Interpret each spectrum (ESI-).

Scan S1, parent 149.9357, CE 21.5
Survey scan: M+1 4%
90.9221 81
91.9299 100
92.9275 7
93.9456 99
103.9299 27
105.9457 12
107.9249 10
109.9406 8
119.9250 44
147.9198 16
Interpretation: Likely inorganic or metal-containing ion. Elutes at 16.2 min.

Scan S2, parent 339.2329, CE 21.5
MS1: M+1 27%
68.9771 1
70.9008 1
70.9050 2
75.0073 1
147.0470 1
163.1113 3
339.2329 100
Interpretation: Composition C23H31O2-; not identified further. Elutes at 16.2 min.

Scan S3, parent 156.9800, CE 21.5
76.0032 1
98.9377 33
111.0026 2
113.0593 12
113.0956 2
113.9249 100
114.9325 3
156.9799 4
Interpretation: Likely inorganic or metal-containing ion. Elutes at 16.2 min.

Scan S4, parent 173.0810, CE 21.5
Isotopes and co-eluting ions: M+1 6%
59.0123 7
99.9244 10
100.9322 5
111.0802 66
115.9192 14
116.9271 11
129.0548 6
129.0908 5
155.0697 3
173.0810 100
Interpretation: Likely inorganic or metal-containing ion. This scan alone may not settle the call. Elutes at 16.2 min.

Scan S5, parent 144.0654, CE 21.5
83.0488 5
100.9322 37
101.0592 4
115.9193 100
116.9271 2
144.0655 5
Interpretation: Likely inorganic or metal-containing ion. Elutes at 16.2 min.

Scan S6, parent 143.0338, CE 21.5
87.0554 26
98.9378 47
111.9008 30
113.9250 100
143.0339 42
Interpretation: Likely inorganic or metal-containing ion. This scan alone may not settle the call. The spectrum may be mixed. Elutes at 16.2 min.

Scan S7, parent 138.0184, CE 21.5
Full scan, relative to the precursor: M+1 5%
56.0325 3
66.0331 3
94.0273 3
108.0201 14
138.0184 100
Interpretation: Likely inorganic or metal-containing ion. This scan alone may not settle the call. Elutes at 16.2 min.

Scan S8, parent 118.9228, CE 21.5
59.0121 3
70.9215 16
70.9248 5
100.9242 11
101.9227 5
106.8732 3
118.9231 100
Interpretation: Likely inorganic or metal-containing ion. The spectrum may be mixed. Elutes at 16.2 min.

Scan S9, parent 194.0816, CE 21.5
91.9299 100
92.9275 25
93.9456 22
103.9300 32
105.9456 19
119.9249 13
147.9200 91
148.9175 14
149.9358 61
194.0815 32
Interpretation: Likely inorganic or metal-containing ion. The spectrum may be mixed. Elutes at 16.2 min.

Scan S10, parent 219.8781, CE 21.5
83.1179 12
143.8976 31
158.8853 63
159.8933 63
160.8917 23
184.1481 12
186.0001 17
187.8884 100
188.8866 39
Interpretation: Likely inorganic or metal-containing ion. Elutes at 16.2 min.

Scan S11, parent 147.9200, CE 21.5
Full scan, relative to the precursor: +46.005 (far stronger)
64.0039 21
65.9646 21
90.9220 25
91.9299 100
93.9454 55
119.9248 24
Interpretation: Likely inorganic or metal-containing ion. Elutes at 16.3 min.

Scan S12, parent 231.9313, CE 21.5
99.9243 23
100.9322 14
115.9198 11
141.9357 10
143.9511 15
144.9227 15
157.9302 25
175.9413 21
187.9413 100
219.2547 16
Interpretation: Likely inorganic or metal-containing ion. Elutes at 16.3 min.

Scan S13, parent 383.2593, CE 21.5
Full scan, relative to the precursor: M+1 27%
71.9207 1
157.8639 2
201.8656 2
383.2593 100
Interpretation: Tentative composition C25H35O3-. Elutes at 16.3 min.

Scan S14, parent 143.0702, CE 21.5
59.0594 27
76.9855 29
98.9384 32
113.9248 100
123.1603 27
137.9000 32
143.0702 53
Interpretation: Likely inorganic or metal-containing ion. This scan alone may not settle the call. The spectrum may be mixed. Elutes at 16.3 min.

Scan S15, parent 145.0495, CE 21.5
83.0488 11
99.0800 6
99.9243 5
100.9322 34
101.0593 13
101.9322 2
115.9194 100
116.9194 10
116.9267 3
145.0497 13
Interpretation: Likely inorganic or metal-containing ion. The spectrum may be mixed. Elutes at 16.3 min.

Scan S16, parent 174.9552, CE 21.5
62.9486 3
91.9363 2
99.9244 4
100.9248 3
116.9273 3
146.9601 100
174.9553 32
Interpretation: Tentative composition C4ClN2O4-. Elutes at 16.3 min.
Peaks: 174.9553: C4ClN2O4- (precursor); 146.9601: C3ClN2O3-
Ranked candidates for C4HClN2O4 [M-H]-: 1-chloro-1,3-diazinane-2,4,5,6-tetrone, O=C1NC(=O)N(Cl)C(=O)C1=O 0.13; O=C1NC(=O)C(=O)N(Cl)C1=O (in silico) 0.09; other 0.78

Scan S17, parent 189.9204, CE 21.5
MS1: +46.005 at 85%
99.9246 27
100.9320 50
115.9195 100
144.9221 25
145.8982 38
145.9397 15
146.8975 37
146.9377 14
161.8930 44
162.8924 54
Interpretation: Likely inorganic or metal-containing ion. Elutes at 16.3 min.

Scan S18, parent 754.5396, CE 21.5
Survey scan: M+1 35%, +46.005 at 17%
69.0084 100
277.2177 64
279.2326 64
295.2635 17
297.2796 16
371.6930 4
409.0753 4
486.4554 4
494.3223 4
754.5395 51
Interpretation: Composition C42H77NO8P-; not identified further. Elutes at 16.3 min.
Peaks: 754.5395: C42H77NO8P- (precursor); 297.2796: C19H37O2-; 295.2635: C19H35O2-; 279.2326: C18H31O2-; 277.2177: C18H29O2-

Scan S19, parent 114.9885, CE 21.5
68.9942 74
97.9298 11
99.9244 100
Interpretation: Likely inorganic or metal-containing ion. This scan alone may not settle the call. The spectrum may be mixed. Elutes at 16.3 min.

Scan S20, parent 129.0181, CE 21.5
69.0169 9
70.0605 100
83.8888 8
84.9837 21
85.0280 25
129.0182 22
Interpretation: Likely inorganic or metal-containing ion. This scan alone may not settle the call. The spectrum may be mixed. Elutes at 16.3 min.

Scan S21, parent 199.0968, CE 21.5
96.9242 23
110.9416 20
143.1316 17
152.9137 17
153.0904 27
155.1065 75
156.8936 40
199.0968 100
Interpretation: Mass differences fit CO2 to 155.1065, CH2O2 to 153.0904. No formula scored well. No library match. The spectrum may be mixed. Elutes at 16.3 min.

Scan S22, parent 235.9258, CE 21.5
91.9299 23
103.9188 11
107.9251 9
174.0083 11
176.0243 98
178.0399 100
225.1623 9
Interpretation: Likely inorganic or metal-containing ion. This scan alone may not settle the call. The spectrum may be mixed. Elutes at 16.3 min.

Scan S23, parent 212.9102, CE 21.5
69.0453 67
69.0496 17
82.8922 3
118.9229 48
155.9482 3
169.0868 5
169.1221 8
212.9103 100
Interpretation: Likely inorganic or metal-containing ion. This scan alone may not settle the call. Elutes at 16.3 min.

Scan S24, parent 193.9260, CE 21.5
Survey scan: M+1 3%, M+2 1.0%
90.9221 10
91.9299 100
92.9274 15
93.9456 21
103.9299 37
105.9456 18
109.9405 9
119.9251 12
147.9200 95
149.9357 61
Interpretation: Likely inorganic or metal-containing ion. Elutes at 16.3 min.

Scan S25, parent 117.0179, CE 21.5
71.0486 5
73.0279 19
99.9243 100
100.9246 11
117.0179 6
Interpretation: Likely inorganic or metal-containing ion. The spectrum may be mixed. Elutes at 16.3 min.

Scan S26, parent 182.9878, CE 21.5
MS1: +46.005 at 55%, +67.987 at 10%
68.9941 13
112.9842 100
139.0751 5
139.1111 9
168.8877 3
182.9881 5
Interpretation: Likely inorganic or metal-containing ion. This scan alone may not settle the call. Elutes at 16.3 min.

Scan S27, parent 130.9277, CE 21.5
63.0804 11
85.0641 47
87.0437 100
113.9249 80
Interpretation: Likely inorganic or metal-containing ion. This scan alone may not settle the call. The spectrum may be mixed. Elutes at 16.3 min.

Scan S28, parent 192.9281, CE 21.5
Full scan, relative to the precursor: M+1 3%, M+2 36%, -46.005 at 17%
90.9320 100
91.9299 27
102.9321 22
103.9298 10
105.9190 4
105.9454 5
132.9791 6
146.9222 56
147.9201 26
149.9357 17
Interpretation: Likely inorganic or metal-containing ion. Elutes at 16.3 min.

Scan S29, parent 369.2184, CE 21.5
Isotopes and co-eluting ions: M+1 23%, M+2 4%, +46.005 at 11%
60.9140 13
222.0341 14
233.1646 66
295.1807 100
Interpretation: Tentative composition C22H29N2O3-. This scan alone may not settle the call. Elutes at 16.3 min.
Peaks: 295.1807: C19H23N2O-

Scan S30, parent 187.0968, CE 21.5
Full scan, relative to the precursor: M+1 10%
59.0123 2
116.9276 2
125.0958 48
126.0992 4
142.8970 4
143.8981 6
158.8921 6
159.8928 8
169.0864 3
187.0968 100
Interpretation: Likely inorganic or metal-containing ion. This scan alone may not settle the call. Elutes at 16.3 min.

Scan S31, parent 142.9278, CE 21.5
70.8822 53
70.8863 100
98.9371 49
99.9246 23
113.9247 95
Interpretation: Likely inorganic or metal-containing ion. The spectrum may be mixed. Elutes at 16.3 min.

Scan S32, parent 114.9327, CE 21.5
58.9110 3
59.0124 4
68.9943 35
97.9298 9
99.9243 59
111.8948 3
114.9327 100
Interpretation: Likely inorganic or metal-containing ion. This scan alone may not settle the call. The spectrum may be mixed. Elutes at 16.3 min.

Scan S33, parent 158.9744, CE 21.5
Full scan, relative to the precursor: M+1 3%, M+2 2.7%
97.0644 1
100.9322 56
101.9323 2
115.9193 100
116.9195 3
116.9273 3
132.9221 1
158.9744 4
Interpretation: Likely inorganic or metal-containing ion. Elutes at 16.3 min.

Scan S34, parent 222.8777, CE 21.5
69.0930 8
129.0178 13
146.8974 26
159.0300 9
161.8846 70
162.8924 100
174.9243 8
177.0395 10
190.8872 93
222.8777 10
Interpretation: Likely inorganic or metal-containing ion. Elutes at 16.4 min.

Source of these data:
Organism or sample type: Solanum lycopersicum
MS platform: Thermo Q Exactive Plus Orbitrap
Run details: method: C30 reversed phase, negative mode; treatment: hypoxia (48 h waterlogging); strain: Moneymaker; extract: isopropanol/chloroform/methanol lipid extraction; material: roots; chromatography: Reversed phase; Thermo Accucore C30 (150 x 2.1mm,2.6um)
Dataset: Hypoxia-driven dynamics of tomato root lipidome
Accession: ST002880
